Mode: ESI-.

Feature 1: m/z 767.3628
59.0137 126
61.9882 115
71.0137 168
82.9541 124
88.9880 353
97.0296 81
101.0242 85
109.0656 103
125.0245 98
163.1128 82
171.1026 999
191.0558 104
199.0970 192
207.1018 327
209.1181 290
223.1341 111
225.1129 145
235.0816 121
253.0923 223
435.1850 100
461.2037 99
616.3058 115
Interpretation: By mass alone: 171.1026 C9H15O3-, 163.1128 C11H15O-, 125.0245 C6H5O3-, 109.0656 C7H9O-, 101.0242 C4H5O3-, 97.0296 C5H5O2-, 71.0137 C3H3O2-, 59.0137 C2H3O2-. Formula: undetermined. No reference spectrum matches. Collision energy 27.5.

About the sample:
Source given for the study: Coffea arabica
MS platform: Q Exactive
Dataset: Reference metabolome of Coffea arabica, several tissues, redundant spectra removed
